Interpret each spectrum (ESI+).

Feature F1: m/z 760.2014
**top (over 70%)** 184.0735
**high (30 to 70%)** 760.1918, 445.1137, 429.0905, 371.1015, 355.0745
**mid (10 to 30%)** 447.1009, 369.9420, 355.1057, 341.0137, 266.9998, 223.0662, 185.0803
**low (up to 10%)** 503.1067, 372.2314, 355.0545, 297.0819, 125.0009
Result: Reads as siloxane background ion. Eluted at 389 s.

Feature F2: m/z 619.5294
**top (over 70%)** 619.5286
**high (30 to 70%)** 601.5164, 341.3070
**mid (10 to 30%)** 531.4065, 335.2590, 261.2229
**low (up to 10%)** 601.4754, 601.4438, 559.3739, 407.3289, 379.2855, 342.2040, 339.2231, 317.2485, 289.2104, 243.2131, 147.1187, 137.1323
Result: Likely formula C39H70O5 ([M+H]+, ion C39H71O5+). Eluted at 384 s.

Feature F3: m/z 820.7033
**top (over 70%)** 785.6640 [C50H89O6+ loss of H2O + NH3]
**high (30 to 70%)** 603.5345 [C39H71O4+], 503.4075
**mid (10 to 30%)** 803.6558, 802.6509, 521.4088 [C31H55NO5+•], 520.4102, 519.4012, 501.3933
**low (up to 10%)** 767.6510, 760.6011, 615.4960, 605.5413, 576.4996 [C36H66NO4+], 575.5031 [C37H67O4+], 547.4282, 521.4559 [C33H61O4+], 339.2891 [C21H39O3+]
Result: Tentative composition C50H94NO7+. Eluted at 511 s.

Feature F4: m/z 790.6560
**top (over 70%)** 790.6563 [precursor]
**high (30 to 70%)** 601.5176 [C39H69O4+ loss of C9H19NO3], 493.3904 [C30H53O5+], 491.3746 [C30H51O5+]
**low (up to 10%)** 788.1447, 773.6334 [C48H85O7+ loss of NH3], 772.6080, 772.5471, 755.6219 [C48H83O6+ loss of H2O + NH3], 605.5500 [C39H73O4+ loss of C9H15NO3], 603.5103, 575.5054 [C37H67O4+], 492.4064 [C30H54NO4+], 490.4025, 265.2556, 184.0740
Result: Tentative composition C48H88NO7+. Eluted at 544 s.

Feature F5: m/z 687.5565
**top (over 70%)** 687.5573 [precursor]
**mid (10 to 30%)** 599.5023 [C39H67O4+ loss of C4H8O2], 409.3340 [C25H45O4+]
**low (up to 10%)** 669.5468 [C43H73O5+ loss of H2O], 669.4977, 561.4395, 525.4710 [C36H61O2+ loss of C7H14O4], 497.4303, 405.2945, 405.2263 [C23H33O6+], 333.2811 [C22H37O2+], 317.2453, 293.2509, 282.0527, 261.2180, 243.2109 [C18H27+], 95.0898, 81.0692 [C6H9+]
Result: Tentative composition C43H75O6+. Eluted at 409 s.

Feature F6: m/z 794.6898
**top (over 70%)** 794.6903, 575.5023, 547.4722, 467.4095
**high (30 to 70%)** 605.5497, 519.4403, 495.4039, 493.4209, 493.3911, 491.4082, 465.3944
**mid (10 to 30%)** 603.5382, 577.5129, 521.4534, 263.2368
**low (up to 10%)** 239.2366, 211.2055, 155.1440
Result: Low-mass fragments fit 155.1440 C10H19O+. Formula: undetermined. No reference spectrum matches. Eluted at 571 s.

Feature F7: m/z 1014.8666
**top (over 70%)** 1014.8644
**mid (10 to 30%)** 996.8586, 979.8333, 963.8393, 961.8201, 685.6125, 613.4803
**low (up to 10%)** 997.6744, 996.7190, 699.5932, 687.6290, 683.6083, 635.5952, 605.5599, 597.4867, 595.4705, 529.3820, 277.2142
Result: Precursor loses H2O to 996.8586, H2O + NH3 to 979.8333. Formula: undetermined. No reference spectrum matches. Eluted at 593 s.

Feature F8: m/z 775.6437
**top (over 70%)** 775.6488 [precursor]
**mid (10 to 30%)** 519.4050 [C32H55O5+]
**low (up to 10%)** 758.6312, 757.6251, 757.5948, 715.5450, 600.5134 [C39H68O4+•], 599.5001, 577.5331, 551.5035 [C35H67O4+], 493.3851, 491.3715, 479.3770 [C29H51O5+], 478.3991, 477.3963 [C30H53O4+], 435.3416, 417.3385 [C27H45O3+], 207.1404
Result: Tentative composition C48H87O7+. Eluted at 546 s.

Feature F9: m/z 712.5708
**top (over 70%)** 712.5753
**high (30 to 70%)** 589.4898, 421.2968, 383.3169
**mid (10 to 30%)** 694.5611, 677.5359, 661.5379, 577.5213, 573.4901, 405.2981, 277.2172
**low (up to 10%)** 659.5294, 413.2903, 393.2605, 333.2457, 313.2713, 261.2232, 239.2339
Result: Precursor loses H2O to 694.5611, H2O + NH3 to 677.5359. Formula: undetermined. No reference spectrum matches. Eluted at 407 s.

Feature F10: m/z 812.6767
**top (over 70%)** 812.6774 [precursor]
**high (30 to 70%)** 491.4088 [C31H55O4+]
**mid (10 to 30%)** 599.5018 [C39H67O4+], 465.3949 [C29H53O4+]
**low (up to 10%)** 795.6520 [C51H87O6+ loss of NH3], 627.5365 [C41H71O4+ loss of C10H19NO2], 625.5189 [C41H69O4+ loss of C10H21NO2], 623.5062 [C41H67O4+ loss of C10H23NO2], 601.5148, 573.4893 [C37H65O4+], 539.4097 [C35H55O4+], 517.4273 [C33H57O4+], 515.4085 [C33H55O4+], 513.3950 [C33H53O4+], 493.4239 [C31H57O4+], 489.3943 [C31H53O4+], 467.4129, 263.2369 [C18H31O+]
Result: Tentative composition C51H90NO6+. Eluted at 561 s.

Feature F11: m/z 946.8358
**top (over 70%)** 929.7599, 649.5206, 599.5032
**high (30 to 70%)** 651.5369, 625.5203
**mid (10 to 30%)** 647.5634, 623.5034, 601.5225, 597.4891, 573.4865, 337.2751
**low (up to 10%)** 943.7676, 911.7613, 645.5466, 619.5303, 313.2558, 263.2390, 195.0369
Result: Tentative composition C59H110NO7+. What was isolated is the M+2 isotope of that ion. Eluted at 600 s.

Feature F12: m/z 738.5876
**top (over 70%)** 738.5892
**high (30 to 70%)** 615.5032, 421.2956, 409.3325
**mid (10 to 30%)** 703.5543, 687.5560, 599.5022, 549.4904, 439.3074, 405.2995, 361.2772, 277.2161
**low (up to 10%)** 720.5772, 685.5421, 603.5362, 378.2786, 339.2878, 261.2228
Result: Precursor loses H2O to 720.5772, H2O + NH3 to 703.5543. Formula: undetermined. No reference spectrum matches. Eluted at 407 s.

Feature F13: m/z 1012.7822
**top (over 70%)** 1012.7827 [precursor]
**mid (10 to 30%)** 943.7388, 681.5090 [C43H69O6+], 601.5198 [C39H69O4+], 599.5044 [C39H67O4+]
**low (up to 10%)** 994.7618, 977.7496 [C61H101O9+ loss of H2O + NH3], 961.7477, 959.7324 [C61H99O8+ loss of 2 H2O + NH3], 901.7271 [C59H97O6+ loss of C2H9NO4], 889.7256 [C58H97O6+ loss of C3H9NO4], 697.5031 [C43H69O7+], 679.4940 [C43H67O6+], 663.5018 [C43H67O5+], 627.5333 [C41H71O4+], 625.4813 [C40H65O5+], 603.5368 [C39H71O4+], 337.2761 [C21H37O3+]
Result: Tentative composition C61H106NO10+. Eluted at 497 s.

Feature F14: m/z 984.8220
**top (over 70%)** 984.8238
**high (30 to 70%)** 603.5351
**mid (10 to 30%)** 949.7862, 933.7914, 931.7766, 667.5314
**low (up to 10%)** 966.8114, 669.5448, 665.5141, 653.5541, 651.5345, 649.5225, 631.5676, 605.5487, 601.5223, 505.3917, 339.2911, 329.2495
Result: Precursor loses H2O to 966.8114, H2O + NH3 to 949.7862. Formula: undetermined. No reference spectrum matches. Eluted at 570 s.

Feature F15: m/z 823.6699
**top (over 70%)** 823.6689 [precursor]
**mid (10 to 30%)** 764.5958 [C43H84NNaO6P+ loss of C3H9N], 640.6021
**low (up to 10%)** 821.0714, 806.6606, 805.6683, 788.6487, 772.6541, 616.5040 [C33H72NNaO5P+], 600.5087, 599.5042, 543.4048, 492.4146, 491.4104
Result: Likely the lipid SM 41:1;O2 (C46H93N2O6P, [M+Na]+). Eluted at 478 s.

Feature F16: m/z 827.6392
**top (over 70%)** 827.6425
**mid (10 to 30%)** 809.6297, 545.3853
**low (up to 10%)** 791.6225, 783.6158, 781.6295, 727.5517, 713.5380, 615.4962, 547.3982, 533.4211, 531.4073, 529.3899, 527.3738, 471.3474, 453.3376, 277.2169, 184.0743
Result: Precursor loses H2O to 809.6297, 2 H2O to 791.6225. Formula: undetermined. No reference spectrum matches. Eluted at 452 s.

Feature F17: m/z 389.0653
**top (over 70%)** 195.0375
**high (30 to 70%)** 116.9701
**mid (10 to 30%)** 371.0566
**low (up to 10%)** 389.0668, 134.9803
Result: The ion at 195.0375 would be the monomer if this is a proton-bound dimer. Precursor loses H2O to 371.0566. Ranked ion formulas (unconfirmed): C19H13F3N2O2P+ (96% of fragment height). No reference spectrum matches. Eluted at 565 s.

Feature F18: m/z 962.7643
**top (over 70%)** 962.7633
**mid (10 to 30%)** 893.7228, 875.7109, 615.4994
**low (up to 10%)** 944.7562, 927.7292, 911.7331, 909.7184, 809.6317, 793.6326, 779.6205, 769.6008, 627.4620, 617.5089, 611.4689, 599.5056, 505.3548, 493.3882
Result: Precursor loses H2O to 944.7562, H2O + NH3 to 927.7292. Formula: undetermined. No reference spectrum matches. Eluted at 428 s.

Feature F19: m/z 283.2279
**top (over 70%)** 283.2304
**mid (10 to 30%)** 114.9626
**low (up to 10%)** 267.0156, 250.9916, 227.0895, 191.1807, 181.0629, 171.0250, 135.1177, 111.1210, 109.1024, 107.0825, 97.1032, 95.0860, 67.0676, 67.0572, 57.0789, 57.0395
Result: Low-mass fragments fit 135.1177 C10H15+, 109.1024 C8H13+, 95.0860 C7H11+. Formula: undetermined. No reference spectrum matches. Eluted at 413 s.

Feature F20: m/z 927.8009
**top (over 70%)** 927.7983 [precursor]
**mid (10 to 30%)** 645.5434 [C41H73O5+], 633.5830 [C41H77O4+], 615.4993 [C39H67O5+]
**low (up to 10%)** 909.7873, 803.6718, 787.6840 [C50H91O6+ loss of C9H16O], 671.5616 [C43H75O5+], 647.5605 [C41H75O5+], 643.5298 [C41H71O5+], 631.5680 [C41H75O4+], 621.4934, 619.5349 [C39H71O5+], 617.5140 [C39H69O5+], 605.5539 [C39H73O4+], 603.5349 [C39H71O4+], 597.4908 [C39H65O4+], 277.2190
Result: Tentative composition C59H107O7+. This ion alone may not settle the call. Eluted at 587 s.

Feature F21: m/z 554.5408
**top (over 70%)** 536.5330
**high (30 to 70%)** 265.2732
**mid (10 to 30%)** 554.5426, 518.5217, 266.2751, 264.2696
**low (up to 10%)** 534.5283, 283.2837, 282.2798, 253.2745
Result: Ion formula C35H70NO3+; adduct and structure open. What was isolated is the M+2 isotope of that ion. Eluted at 426 s.

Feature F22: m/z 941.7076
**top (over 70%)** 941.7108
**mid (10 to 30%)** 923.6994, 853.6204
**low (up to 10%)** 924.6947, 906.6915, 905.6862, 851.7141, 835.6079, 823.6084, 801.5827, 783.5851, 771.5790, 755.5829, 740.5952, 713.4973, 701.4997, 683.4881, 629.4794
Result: Precursor loses H2O to 923.6994, 2 H2O to 905.6862. Formula: undetermined. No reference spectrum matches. Eluted at 456 s.

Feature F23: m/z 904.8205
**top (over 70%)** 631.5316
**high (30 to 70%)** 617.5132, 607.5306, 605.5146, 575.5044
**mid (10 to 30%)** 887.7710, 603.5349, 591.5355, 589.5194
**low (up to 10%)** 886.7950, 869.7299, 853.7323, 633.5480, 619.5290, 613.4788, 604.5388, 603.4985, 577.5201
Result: Tentative composition C57H108NO6+. What was isolated is the M+2 isotope of that ion. Eluted at 577 s.

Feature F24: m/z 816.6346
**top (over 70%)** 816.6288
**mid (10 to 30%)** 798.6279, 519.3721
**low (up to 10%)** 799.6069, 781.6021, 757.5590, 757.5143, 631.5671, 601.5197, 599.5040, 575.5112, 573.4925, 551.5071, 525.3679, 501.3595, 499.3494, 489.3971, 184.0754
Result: Precursor loses H2O to 798.6279, H2O + NH3 to 781.6021. Formula: undetermined. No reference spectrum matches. Eluted at 425 s.

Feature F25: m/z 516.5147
**top (over 70%)** 264.2699 [C18H34N+]
**high (30 to 70%)** 516.5132 [precursor]
Result: Tentative composition C35H66NO+. Eluted at 429 s.

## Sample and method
Organism listed for the study: Homo sapiens/Rattus norvegicus
Method: QTOF positive mode
Study: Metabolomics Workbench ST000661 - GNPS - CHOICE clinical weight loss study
